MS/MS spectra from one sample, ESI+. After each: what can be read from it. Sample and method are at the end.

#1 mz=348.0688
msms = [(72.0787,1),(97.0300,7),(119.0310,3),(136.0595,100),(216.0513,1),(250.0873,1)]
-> Tentatively adenosine 5'-monophosphate, Nc1ncnc2c1ncn2C1OC(COP(=O)(O)O)C(O)C1O (C10H14N5O7P, [M+H]+). Retention 7.3 min.
Annotated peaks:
- 136.0595 C4H10NO4+
Structure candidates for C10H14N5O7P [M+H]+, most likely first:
- adenosine 5'-monophosphate, Nc1ncnc2c1ncn2C1OC(COP(=O)(O)O)C(O)C1O: 0.68
- 2'-Adenylic acid, Nc1ncnc2c1ncn2C1OC(CO)C(O)C1OP(=O)(O)O: 0.04
- 3'-AMP, Nc1ncnc2c1ncn2C1OC(CO)C(OP(=O)(O)O)C1O: 0.03
- none of these: 0.25

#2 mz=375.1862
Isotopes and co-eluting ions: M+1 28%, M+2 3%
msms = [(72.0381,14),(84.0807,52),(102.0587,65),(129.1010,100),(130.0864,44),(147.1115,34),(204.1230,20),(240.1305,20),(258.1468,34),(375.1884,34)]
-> Ion formula probably C15H27N4O7+. Retention 7.3 min.
Annotated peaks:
- 84.0807 C5H10N+
- 129.1010 C6H13N2O+
- 130.0864 C6H12NO2+
- 147.1115 C6H15N2O2+
- 204.1230 C9H18NO4+ (loss of C6H9N3O3)
- 375.1884 precursor
Structure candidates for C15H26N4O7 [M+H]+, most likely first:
- NCCCCC(NC(=O)C(CCC(=O)O)NC(=O)CCC(=O)O)C(N)=O: 0.10
- none of these: 0.90

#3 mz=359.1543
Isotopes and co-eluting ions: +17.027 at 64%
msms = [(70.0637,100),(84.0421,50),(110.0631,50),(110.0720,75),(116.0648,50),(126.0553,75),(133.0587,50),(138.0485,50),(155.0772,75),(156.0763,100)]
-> Neutral losses: C8H13NO5 to 156.0763. Fragments with one fitting formula: 70.0637 C4H8N+. Often a marker: 70.0637 (proline immonium); isomers are possible. Retention 7.3 min.

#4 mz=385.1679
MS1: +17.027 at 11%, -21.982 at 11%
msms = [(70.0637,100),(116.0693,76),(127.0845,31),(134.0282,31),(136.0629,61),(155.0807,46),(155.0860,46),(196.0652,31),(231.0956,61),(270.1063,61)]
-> Ranked ion formulas (unconfirmed): C20H25N4O2S+ (95% of fragment height). Fragments with one fitting formula: 155.0860 C12H11+, 116.0693 C5H10NO2+, 70.0637 C4H8N+. Often a marker: 70.0637 (proline immonium); isomers are possible. Retention 7.3 min.

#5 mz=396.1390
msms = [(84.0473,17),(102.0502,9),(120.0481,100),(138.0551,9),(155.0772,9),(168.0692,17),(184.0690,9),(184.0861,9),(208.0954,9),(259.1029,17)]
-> Ion C17H22N3O8+, likely [M+H]+ of C17H21N3O8; structure open. Much of the strong signal is not assigned to this ion. Retention 7.3 min.

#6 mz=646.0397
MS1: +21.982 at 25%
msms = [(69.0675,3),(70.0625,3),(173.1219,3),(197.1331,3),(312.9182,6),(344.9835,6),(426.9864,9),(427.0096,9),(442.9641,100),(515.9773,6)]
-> Likely inorganic or metal-containing ion. Retention 7.3 min.

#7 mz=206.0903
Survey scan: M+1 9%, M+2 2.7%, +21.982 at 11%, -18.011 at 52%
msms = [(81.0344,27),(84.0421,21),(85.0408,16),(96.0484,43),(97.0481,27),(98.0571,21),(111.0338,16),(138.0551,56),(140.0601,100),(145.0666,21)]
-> Fragments with one fitting formula: 85.0408 C3H5N2O+, 81.0344 C5H5O+. Retention 7.3 min.

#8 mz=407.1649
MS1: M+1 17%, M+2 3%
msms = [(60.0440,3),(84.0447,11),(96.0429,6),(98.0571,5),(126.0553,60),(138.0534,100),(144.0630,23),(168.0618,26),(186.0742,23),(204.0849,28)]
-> Tentatively NAGOS-2, CC(=O)NC1C(O)OC(CO)C(OC2OC(CO)C(O)C(O)C2NC(C)=O)C1O (C16H28N2O11, [M+H-H2O]+). Class: Organooxygen compounds. Retention 7.3 min.
Annotated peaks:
- 84.0447 C4H6NO+
- 96.0429 C5H6NO+
- 126.0553 C6H8NO2+
- 138.0534 C7H8NO2+
- 186.0742 C8H12NO4+
- 204.0849 C8H14NO5+
Structure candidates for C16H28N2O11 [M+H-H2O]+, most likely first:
- NAGOS-2, CC(=O)NC1C(O)OC(CO)C(OC2OC(CO)C(O)C(O)C2NC(C)=O)C1O: 0.69
- GlcpNAc-(1->3)-GalpNAc, CC(=O)NC1C(OC2C(O)C(CO)OC(O)C2NC(C)=O)OC(CO)C(O)C1O: 0.07
- CC(=O)NC1C(O)OC(COC2OC(CO)C(O)C(O)C2NC(C)=O)C(O)C1O: 0.03
- none of these: 0.21

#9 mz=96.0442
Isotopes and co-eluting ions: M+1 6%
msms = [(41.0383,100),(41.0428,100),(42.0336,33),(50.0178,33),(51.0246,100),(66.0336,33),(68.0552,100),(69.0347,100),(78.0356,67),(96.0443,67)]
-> Ion C5H6NO+, likely [M+H]+ of C5H5NO; structure open. Retention 7.3 min.

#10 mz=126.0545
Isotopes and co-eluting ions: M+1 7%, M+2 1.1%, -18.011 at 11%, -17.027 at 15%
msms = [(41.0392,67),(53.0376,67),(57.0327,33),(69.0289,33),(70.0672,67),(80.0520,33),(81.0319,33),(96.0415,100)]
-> Ion formula probably C6H8NO2+. May be an in-source fragment. Retention 7.3 min.

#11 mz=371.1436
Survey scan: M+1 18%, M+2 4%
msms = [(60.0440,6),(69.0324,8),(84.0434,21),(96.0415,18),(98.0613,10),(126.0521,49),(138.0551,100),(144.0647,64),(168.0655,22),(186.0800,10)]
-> Ion C16H23N2O8+, likely [M+H]+ of C16H22N2O8; structure open. Retention 7.3 min.
Annotated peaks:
- 60.0440 C2H6NO+
- 69.0324 C4H5O+
- 84.0434 C4H6NO+
- 98.0613 C5H8NO+
- 138.0551 C7H8NO2+
- 144.0647 C6H10NO3+
- 168.0655 C8H10NO3+

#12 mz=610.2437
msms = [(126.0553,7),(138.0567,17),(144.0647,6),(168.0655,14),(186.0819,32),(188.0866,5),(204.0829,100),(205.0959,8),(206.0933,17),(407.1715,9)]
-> Ion formula probably C24H40N3O15+. A better scan would help confirm this. The spectrum may be mixed. Retention 7.3 min.

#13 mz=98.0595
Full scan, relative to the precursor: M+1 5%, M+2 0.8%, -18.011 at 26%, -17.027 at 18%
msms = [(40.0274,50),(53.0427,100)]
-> Ion formula probably C5H8NO+. May be an in-source fragment. Much of the strong signal is not assigned to this ion. Retention 7.4 min.

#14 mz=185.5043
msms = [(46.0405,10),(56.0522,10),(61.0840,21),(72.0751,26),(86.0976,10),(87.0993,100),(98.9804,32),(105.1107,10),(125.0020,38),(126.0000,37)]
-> Unknown. Retention 7.4 min.

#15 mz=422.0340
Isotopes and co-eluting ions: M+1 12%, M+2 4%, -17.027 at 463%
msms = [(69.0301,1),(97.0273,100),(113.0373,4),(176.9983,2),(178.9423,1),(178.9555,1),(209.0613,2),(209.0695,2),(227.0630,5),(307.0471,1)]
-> Likely Uridine 5'-diphosphate, O=c1ccn(C2OC(COP(=O)(O)OP(=O)(O)O)C(O)C2O)c(=O)[nH]1 (C9H14N2O12P2, [M+NH4]+). Class: Pyrimidine nucleotides. Retention 7.4 min.
Annotated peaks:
- 97.0273 C5H5O2+
Structure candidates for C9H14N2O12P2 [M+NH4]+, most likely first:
- Uridine 5'-diphosphate, O=c1ccn(C2OC(COP(=O)(O)OP(=O)(O)O)C(O)C2O)c(=O)[nH]1: 0.88
- none of these: 0.12

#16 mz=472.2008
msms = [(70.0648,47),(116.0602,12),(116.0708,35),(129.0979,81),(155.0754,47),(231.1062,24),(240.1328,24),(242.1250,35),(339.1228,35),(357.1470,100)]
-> Fragments with one fitting formula: 116.0708 C5H10NO2+, 70.0648 C4H8N+. Often a marker: 70.0648 (proline immonium); isomers are possible. Retention 7.4 min.

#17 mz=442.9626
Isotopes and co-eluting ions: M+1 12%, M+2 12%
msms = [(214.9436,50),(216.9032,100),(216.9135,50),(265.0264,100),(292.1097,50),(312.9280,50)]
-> Composition C9H14KN2O12P2+; not identified further. Class: Pyrimidine nucleotides. Another ion of the same compound would help confirm this. Retention 7.4 min.

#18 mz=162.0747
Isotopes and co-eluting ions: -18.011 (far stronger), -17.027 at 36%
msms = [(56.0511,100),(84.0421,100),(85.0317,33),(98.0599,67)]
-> Ion C6H12NO4+, likely [M+H]+ of C6H11NO4; structure open. Retention 7.4 min.

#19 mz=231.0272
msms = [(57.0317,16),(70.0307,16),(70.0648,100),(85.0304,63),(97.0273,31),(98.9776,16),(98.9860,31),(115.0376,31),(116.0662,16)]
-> Neutral losses: C5H8O4 to 98.9860. Fragments with one fitting formula: 70.0648 C4H8N+. Often a marker: 70.0648 (proline immonium); isomers are possible. The spectrum may be mixed. Retention 7.4 min.

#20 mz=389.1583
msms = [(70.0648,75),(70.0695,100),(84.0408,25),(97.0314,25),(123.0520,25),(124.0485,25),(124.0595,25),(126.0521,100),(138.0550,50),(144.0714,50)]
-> Ion formula probably C16H25N2O9+. A better scan would help confirm this. Retention 7.4 min.

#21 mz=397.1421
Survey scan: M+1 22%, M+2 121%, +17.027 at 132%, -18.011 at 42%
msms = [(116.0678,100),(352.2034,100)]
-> Ion formula probably C17H22N3O8+. The selected precursor is its M+1 isotope peak. Retention 7.4 min.

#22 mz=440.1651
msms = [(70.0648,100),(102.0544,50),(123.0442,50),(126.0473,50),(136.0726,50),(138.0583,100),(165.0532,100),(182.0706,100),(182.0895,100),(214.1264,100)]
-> Ion C19H26N3O9+, likely [M+H]+ of C19H25N3O9; structure open. A better scan would help confirm this. Retention 7.4 min.
Annotated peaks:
- 70.0648 C4H8N+
- 102.0544 C4H8NO2+
- 123.0442 C7H7O2+
- 182.0706 C11H8N3+
Structure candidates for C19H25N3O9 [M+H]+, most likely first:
- NC(CCC(=O)NC(CCC(=O)O)C(=O)NC(Cc1ccc(O)cc1)C(=O)O)C(=O)O (in silico): 0.06
- Glu-Glu-Tyr, NC(CCC(=O)O)C(=O)NC(CCC(=O)O)C(=O)NC(Cc1ccc(O)cc1)C(=O)O: 0.05
- NC(CCC(=O)NC(CCC(=O)NC(Cc1ccc(O)cc1)C(=O)O)C(=O)O)C(=O)O (in silico): 0.05
- none of these: 0.84

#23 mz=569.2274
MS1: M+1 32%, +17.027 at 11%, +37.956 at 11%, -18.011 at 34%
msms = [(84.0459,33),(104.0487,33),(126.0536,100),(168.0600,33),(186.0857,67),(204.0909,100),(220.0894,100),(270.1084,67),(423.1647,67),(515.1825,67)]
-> Ion C22H33N8O10+, likely [2M+H]+ of C11H16N4O5; structure open. Another ion of the same compound would help confirm this. Retention 7.4 min.
Annotated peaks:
- 104.0487 C7H6N+
- 515.1825 C18H27N8O10+ (loss of C4H6)

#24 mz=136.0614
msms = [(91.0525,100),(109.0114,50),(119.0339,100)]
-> Composition C5H6N5+; not identified further. May be an in-source fragment. Much of the strong signal is not assigned to this ion. Retention 7.4 min.

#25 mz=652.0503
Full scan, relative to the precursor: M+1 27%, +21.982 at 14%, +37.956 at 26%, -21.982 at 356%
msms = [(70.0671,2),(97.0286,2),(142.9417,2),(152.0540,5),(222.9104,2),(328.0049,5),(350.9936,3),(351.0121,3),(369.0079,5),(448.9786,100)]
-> Likely inorganic or metal-containing ion. Retention 7.4 min.

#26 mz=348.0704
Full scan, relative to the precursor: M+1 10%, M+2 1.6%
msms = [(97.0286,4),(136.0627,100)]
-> Tentatively adenosine 5'-monophosphate, Nc1ncnc2c1ncn2C1OC(COP(=O)(O)O)C(O)C1O or a related isomer (C10H14N5O7P, [M+H]+). Retention 7.4 min.
Annotated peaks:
- 97.0286 C5H5O2+
Structure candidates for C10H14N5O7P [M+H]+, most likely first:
- adenosine 5'-monophosphate, Nc1ncnc2c1ncn2C1OC(COP(=O)(O)O)C(O)C1O: 0.48
- none of these: 0.52

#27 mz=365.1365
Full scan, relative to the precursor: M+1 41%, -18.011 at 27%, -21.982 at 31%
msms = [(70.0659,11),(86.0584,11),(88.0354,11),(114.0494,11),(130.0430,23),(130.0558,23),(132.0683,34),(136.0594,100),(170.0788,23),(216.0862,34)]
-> Fragments with one fitting formula: 86.0584 C4H8NO+, 70.0659 C4H8N+. Retention 7.4 min.

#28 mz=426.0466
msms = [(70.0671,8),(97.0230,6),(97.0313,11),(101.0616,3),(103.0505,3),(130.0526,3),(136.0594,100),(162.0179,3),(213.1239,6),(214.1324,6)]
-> Ion C11H17N5O9PS+, likely [M+H]+ of C11H16N5O9PS; structure open. Retention 7.4 min.
Annotated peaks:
- 136.0594 C4H10NO4+
- 213.1239 C10H17N2O3+
Structure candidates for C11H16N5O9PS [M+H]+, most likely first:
- CS(=O)(=O)OP(=O)(O)OCC1OC(n2cnc3c(N)ncnc32)C(O)C1O (in silico): 0.19
- Nc1ncnc2c1ncn2C1OC(COP(=O)(O)CS(=O)(=O)O)C(O)C1O: 0.04
- none of these: 0.77

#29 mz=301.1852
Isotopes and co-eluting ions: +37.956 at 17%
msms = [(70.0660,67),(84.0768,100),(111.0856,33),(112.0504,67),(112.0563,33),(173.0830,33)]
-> Ion formula probably C13H25N4O4+. A better scan would help confirm this. Retention 7.4 min.

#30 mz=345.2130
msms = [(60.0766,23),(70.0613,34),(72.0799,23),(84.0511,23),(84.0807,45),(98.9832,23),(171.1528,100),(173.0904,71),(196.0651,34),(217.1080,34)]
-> Ion formula probably C15H29N4O5+. This spectrum alone may not be enough to confirm it. The spectrum may be mixed. Retention 7.4 min.

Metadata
Source: Homo sapiens
Instrument: ABI Sciex 6600 TripleTOF
Strain: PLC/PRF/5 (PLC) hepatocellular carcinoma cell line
Genotype: circLARP2 knockout
Material: Cultured cells
Run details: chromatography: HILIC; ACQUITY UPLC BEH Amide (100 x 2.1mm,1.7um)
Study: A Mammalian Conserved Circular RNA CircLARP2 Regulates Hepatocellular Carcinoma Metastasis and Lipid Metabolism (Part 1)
